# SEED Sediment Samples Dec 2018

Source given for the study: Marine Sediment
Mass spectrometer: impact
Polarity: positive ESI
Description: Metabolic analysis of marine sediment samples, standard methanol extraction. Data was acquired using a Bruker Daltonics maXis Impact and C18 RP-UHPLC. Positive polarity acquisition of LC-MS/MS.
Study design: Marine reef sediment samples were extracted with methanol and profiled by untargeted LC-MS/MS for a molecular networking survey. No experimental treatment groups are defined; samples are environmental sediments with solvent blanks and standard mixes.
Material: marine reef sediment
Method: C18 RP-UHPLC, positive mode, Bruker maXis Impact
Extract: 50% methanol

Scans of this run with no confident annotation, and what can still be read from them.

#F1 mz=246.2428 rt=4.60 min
70.066:8 88.075:11 102.090:4 106.086:12 184.208:2 202.217:5[C12H28NO+ loss of C2H4O] 228.234:23 229.233:4 244.205:5 246.242:100[C14H32NO2+ precursor]
Annotation: The ion is C14H32NO2+. This scan alone may not settle the call. Estimated probability 0.98.

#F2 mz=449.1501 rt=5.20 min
80.947:6 147.118:7 163.015:20[C5H8O4P+] 175.014:13 181.024:7 239.045:6 337.023:100[C11H15O8P2+] 338.030:15[C11H16O8P2+•] 393.086:51[C15H23O8P2+ loss of C4H8] 394.092:7
Annotation: [M+H]+ of C19H30O8P2; best candidate, uncertain: CC(C)(C)c1ccc(OP2(=O)OCC3(COP(=O)(O)OC3)CO2)c(C(C)(C)C)c1. Estimated probability 0.53.
Candidates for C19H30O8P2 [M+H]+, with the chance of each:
CC(C)(C)c1ccc(OP2(=O)OCC3(COP(=O)(O)OC3)CO2)c(C(C)(C)C)c1: 53%
not listed: 47%

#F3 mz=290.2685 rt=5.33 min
88.076:28[C4H10NO+] 118.089:4 122.080:6[C4H12NO3+] 242.247:100[C15H32NO+ loss of CH4O2] 243.252:19 244.255:5 272.257:4[C16H34NO2+ loss of H2O] 288.292:16 290.269:43[C16H36NO3+ precursor]
Annotation: Likely formula C16H35NO3 ([M+H]+, ion C16H36NO3+). Estimated probability 0.80.
Candidates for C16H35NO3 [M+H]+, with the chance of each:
N,N-bis(2-hydroxyethyl)dodecan-1-amine oxide, CCCCCCCCCCCC[N+]([O-])(CCO)CCO: 46%
not listed: 54%

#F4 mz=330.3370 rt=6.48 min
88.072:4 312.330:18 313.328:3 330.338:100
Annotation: The ion is C20H44NO2+.

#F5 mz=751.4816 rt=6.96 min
216.925:1 226.950:2 420.881:1 619.404:3[C30H60NaO11+] 620.407:1 751.482:100[C36H72NaO14+ precursor]
Annotation: Tentative composition C36H72NaO14+. This scan alone may not settle the call. Estimated probability 0.80.
Candidates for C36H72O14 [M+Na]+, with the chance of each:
CCCCCCCCCCCC(=O)OCCOCCOCCOCCOCCOCCOCCOCCOCCOCCOCCOCCO: 17%
not listed: 83%

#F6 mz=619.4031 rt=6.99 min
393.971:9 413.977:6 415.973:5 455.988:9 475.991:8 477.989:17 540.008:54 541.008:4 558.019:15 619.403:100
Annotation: Tentative composition C30H60NaO11+.

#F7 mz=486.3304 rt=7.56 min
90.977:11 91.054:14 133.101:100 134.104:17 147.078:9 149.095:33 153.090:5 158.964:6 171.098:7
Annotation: Unknown.

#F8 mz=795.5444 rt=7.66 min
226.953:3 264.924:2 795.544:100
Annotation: Tentative composition C39H80NaO14+. Another ion of the same compound would help confirm this.

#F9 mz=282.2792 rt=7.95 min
69.070:58[C5H9+] 83.085:100[C6H11+] 93.070:58[C7H9+] 95.085:83[C7H11+] 97.064:59[C6H9O+] 97.101:72[C7H13+] 100.076:58[C5H10NO+] 107.085:76[C8H11+] 121.101:70[C9H13+] 135.117:88[C10H15+]
Annotation: Likely formula C18H35NO ([M+H]+, ion C18H36NO+). Class: Fatty Acyls. Estimated probability 0.81.

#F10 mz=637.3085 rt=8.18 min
239.047:5[C11H12O4P+] 337.023:27[C11H15O8P2+] 393.086:32[C15H23O8P2+] 469.117:8[C21H27O8P2+] 525.180:34[C25H35O8P2+] 526.183:8 581.243:100[C29H43O8P2+ loss of C4H8] 582.246:29 583.249:7 637.304:32[C33H51O8P2+ precursor]
Annotation: Tentative composition C33H51O8P2+. Estimated probability 0.58.
Candidates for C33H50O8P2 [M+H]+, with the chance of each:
CC(C)(C)c1ccc(OP2(=O)OCC3(CO2)COP(=O)(Oc2ccc(C(C)(C)C)cc2C(C)(C)C)OC3)c(C(C)(C)C)c1: 47%
not listed: 53%

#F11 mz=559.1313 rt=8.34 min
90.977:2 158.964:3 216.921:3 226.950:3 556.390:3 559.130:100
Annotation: Reads as siloxane background ion. This scan alone may not settle the call. Estimated probability 0.93.

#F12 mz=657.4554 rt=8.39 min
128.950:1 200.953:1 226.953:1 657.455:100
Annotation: The ion is C34H66NaO10+. Another ion of the same compound would help confirm this.

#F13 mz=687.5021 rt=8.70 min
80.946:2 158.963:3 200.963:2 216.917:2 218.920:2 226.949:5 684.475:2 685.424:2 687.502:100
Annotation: Reads as inorganic or metal-containing ion. Estimated probability 0.65.

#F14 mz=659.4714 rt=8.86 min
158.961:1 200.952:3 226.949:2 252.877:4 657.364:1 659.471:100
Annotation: Tentative composition C34H68NaO10+. Another ion of the same compound would help confirm this.

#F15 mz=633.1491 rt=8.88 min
90.975:2 158.961:4 226.877:2 226.954:5 286.008:1 329.243:3 357.071:1[C20H18ClO2S+] 362.850:2 631.478:2 633.150:100[C33H31Cl2N4O3S+ precursor]
Annotation: Tentative composition C33H31Cl2N4O3S+. This scan alone may not settle the call. Estimated probability 0.70.
Candidates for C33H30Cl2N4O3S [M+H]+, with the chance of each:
Cc1cc(C)c(C2C(C#N)=C(N)N(c3ccc(Cl)c([N+](=O)[O-])c3)C3=C2C(=O)CC(C)(C)C3)cc1CSc1ccc(Cl)cc1: 8%
Cc1cc(CSc2ccc(Cl)cc2)c(C)c(C2C(C#N)=C(N)N(c3cc([N+](=O)[O-])ccc3Cl)C3=C2C(=O)CC(C)(C)C3)c1: 4%
Cc1cc(C)c(C2C(C#N)=C(N)N(c3cc([N+](=O)[O-])ccc3Cl)C3=C2C(=O)CC(C)(C)C3)cc1CSc1ccc(Cl)cc1: 4%
Cc1cc(C)c(C2C(C#N)=C(N)N(c3ccc(Cl)cc3[N+](=O)[O-])C3=C2C(=O)CC(C)(C)C3)cc1CSc1ccc(Cl)cc1: 3%
Cc1cc(CSc2ccc(Cl)cc2)c(C)c(C2C(C#N)=C(N)N(c3ccc(Cl)c([N+](=O)[O-])c3)C3=C2C(=O)CC(C)(C)C3)c1: 3%
not listed: 78%

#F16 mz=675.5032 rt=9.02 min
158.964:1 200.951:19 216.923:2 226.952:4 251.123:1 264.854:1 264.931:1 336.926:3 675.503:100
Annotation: Reads as inorganic or metal-containing ion. Estimated probability 0.80.

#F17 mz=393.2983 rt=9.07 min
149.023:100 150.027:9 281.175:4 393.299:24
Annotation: Likely formula C22H42O4 ([M+Na]+, ion C22H42NaO4+).

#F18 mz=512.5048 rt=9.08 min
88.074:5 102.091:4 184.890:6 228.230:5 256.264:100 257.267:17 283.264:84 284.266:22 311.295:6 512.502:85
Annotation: The ion is C32H66NO3+. This scan alone may not settle the call.

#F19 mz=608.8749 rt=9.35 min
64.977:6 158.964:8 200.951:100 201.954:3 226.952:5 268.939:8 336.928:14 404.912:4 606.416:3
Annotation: Reads as inorganic or metal-containing ion. Estimated probability 0.80.

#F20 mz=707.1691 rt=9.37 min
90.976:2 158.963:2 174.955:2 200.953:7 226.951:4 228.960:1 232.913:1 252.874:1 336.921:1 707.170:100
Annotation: Reads as siloxane background ion. This scan alone may not settle the call. Estimated probability 0.93.

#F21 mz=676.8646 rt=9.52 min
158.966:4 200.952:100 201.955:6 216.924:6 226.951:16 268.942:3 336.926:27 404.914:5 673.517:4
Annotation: Reads as inorganic or metal-containing ion. Estimated probability 0.80.

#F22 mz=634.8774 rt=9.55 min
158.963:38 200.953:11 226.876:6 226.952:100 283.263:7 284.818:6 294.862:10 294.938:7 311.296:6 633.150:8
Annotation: Reads as inorganic or metal-containing ion. Estimated probability 0.80.

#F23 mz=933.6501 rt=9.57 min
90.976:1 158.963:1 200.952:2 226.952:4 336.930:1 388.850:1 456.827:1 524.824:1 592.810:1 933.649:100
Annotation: Tentative composition C48H94NaO15+. Another ion of the same compound would help confirm this.

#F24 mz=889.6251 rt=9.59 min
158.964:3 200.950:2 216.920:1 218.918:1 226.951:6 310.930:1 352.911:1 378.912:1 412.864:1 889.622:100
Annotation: Tentative composition C46H90NaO14+. This scan alone may not settle the call.

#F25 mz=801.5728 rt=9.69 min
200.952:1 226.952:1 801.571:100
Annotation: Tentative composition C42H82NaO12+. Another ion of the same compound would help confirm this.

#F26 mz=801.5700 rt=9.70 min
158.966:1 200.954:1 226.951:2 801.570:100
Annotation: Tentative composition C42H82NaO12+. Another ion of the same compound would help confirm this.

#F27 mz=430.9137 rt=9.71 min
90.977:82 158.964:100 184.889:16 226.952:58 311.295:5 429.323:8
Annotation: Probably not a sample metabolite as such: salt cluster ion, C6H6O12Na7+. Estimated probability 0.84.

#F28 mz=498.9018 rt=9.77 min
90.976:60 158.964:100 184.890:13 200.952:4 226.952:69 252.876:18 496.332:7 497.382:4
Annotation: Probably not a sample metabolite as such: salt cluster ion, C7H3O10F6Na6+. Estimated probability 0.96.

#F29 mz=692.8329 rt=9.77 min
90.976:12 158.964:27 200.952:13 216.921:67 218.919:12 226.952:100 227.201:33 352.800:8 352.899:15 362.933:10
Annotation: Reads as inorganic or metal-containing ion. Estimated probability 0.80.

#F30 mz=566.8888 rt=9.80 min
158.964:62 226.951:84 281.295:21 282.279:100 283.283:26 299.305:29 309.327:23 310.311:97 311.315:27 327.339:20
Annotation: Probably not a sample metabolite as such: salt cluster ion, C8O8F12Na5+. Estimated probability 0.82.
